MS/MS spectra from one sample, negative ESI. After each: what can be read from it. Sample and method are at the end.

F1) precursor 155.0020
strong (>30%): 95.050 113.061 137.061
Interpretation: Ion formula probably C3H7O5S-. This scan alone may not settle the call. Eluted at 56 s. CE 77.

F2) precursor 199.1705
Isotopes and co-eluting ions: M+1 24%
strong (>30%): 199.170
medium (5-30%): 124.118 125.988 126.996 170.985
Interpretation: Ion formula C12H23O2-; adduct and structure open. Eluted at 57 s. CE 77.

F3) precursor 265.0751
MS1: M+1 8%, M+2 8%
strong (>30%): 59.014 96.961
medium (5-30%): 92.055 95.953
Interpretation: Ion formula probably C10H17O6S-. Eluted at 58 s. CE 77.
Peaks:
96.961: HO4S-
59.014: C2H3O2-

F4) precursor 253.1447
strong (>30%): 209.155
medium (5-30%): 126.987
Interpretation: Ion C14H21O4-, likely [M-H]- of C14H22O4; structure open. This scan alone may not settle the call. The spectrum may be mixed. Eluted at 58 s. CE 77.
Structure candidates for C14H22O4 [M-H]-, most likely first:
C=C1C(=O)OC(CCCCCCCC)C1C(=O)O (32%)
4-methyl-2-octyl-5-oxo-2H-furan-3-carboxylic acid, CCCCCCCCC1OC(=O)C(C)=C1C(=O)O (3%)
not listed (65%)
Peaks:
209.155: C13H21O2- (loss of CO2)

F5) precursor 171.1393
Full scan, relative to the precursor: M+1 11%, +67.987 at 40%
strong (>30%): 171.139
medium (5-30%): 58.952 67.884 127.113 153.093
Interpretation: Ion C10H19O2-, likely [M-H]- of C10H20O2; structure open. Eluted at 59 s. CE 77.

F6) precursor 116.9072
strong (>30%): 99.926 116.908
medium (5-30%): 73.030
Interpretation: Ion formula CCl3-; adduct and structure open. Eluted at 59 s. CE 77.

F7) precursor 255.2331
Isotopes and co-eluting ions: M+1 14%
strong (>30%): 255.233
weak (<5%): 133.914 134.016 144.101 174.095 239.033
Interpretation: Ion formula probably C16H31O2-. Possibly formed in the source. Eluted at 60 s. CE 77.

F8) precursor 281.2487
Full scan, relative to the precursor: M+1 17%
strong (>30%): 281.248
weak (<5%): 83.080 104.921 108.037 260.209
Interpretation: Ion formula C18H33O2-; adduct and structure open. Possibly formed in the source. Eluted at 60 s. CE 77.

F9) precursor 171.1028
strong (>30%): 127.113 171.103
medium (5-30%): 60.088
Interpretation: Ion formula C9H15O3-; adduct and structure open. This scan alone may not settle the call. The spectrum may be mixed. Eluted at 60 s. CE 77.
Peaks:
171.103: C9H15O3- precursor
127.113: C8H15O- (loss of CO2)

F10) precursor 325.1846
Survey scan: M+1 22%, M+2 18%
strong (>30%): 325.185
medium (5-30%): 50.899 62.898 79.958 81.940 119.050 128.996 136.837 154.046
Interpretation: Ion C18H29O3S-, likely [M-H]- of C18H30O3S; structure open. Eluted at 61 s. CE 77.

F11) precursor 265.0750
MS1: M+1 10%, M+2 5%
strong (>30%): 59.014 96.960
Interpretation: Ion formula C10H17O6S-; adduct and structure open. This scan alone may not settle the call. Eluted at 61 s. CE 77.
Peaks:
96.960: HO4S-
59.014: C2H3O2-

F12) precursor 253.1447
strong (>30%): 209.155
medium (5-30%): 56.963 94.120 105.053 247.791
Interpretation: Ion C14H21O4-, likely [M-H]- of C14H22O4; structure open. The spectrum may be mixed. Eluted at 62 s. CE 77.
Structure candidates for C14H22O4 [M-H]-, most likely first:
C=C1C(=O)OC(CCCCCCCC)C1C(=O)O (36%)
not listed (64%)
Peaks:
209.155: C13H21O2- (loss of CO2)

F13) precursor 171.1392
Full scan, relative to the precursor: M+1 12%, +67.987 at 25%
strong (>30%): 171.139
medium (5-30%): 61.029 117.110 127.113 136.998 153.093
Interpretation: Ion C10H19O2-, likely [M-H]- of C10H20O2; structure open. Eluted at 63 s. CE 77.
Structure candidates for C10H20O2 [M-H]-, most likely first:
2-ethyl-4,4-dimethylhexanoic acid, CCC(CC(C)(C)CC)C(=O)O (14%)
2-ethyl-2,5-dimethylhexanoic acid, CCC(C)(CCC(C)C)C(=O)O (7%)
dec-1-ene-2,3-diol, C=C(O)C(O)CCCCCCC (5%)
not listed (74%)
Peaks:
171.139: C10H19O2- precursor
127.113: C8H15O- (loss of C2H4O)
61.029: C2H5O2-

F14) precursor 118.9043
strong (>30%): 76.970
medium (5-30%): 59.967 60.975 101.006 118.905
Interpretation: Likely inorganic or metal-containing ion. The spectrum may be mixed. Eluted at 63 s. CE 77.

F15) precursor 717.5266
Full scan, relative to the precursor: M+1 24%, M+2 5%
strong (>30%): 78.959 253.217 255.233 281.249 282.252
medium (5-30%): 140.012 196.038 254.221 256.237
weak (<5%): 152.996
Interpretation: Likely the lipid PE 34:1 (C39H76NO8P, [M-H]-). What was isolated is the M+1 isotope of that ion. Eluted at 63 s. CE 77.

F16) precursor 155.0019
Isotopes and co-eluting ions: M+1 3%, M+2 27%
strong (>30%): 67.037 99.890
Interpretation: Ion formula probably C3H7O5S-. This scan alone may not settle the call. Eluted at 63 s. CE 77.

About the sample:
Instrument: Thermo Orbitrap Exploris 240
Preparation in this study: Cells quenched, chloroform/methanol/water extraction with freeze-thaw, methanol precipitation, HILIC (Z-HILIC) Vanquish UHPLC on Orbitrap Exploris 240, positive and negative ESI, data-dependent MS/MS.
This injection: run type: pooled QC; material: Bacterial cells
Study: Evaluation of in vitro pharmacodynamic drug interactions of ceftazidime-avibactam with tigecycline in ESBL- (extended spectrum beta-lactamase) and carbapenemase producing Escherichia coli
